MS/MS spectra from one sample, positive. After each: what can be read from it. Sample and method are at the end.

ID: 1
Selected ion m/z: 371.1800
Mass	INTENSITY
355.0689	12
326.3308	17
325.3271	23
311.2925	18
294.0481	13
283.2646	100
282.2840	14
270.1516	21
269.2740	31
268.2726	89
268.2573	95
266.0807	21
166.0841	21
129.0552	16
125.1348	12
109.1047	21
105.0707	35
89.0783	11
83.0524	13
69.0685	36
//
Reads as siloxane background ion. This scan alone may not settle the call. Observed at 8.7 min.

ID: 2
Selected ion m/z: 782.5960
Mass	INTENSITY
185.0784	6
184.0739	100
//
Ion formula probably C45H83NO7P+. Observed at 8.7 min.

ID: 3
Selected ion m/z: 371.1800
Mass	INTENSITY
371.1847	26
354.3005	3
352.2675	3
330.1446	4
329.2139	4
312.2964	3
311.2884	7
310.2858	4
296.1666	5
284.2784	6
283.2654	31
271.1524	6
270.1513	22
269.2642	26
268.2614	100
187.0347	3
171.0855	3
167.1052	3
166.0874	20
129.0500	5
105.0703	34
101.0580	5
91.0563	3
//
Reads as siloxane background ion. This scan alone may not settle the call. Observed at 8.7 min.

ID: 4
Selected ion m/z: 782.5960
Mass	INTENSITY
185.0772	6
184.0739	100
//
Ion formula probably C45H83NO7P+. Observed at 8.8 min.

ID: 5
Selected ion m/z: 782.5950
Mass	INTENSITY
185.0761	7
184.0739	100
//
Ion formula probably C43H86NNaO7P+. Another ion of the same compound would help confirm this. Observed at 8.8 min.

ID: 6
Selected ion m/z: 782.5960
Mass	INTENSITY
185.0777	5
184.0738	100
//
Ion formula probably C43H86NNaO7P+. Another ion of the same compound would help confirm this. Observed at 8.8 min.

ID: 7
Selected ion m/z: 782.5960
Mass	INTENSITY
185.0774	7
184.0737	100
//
Ion formula probably C45H85NO7P+. Observed at 8.9 min.
Assigned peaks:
- 184.0737 = C5H15NO4P+

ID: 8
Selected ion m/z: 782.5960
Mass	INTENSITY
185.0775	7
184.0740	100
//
Ion formula probably C45H85NO7P+. Observed at 8.9 min.

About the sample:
Organism: Camellia sinensis
Study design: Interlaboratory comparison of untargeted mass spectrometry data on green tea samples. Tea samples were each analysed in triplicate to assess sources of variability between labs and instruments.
Material: green tea
Data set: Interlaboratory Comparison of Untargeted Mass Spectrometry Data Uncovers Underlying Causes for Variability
Tags: natural products, green tea, comparison
MassIVE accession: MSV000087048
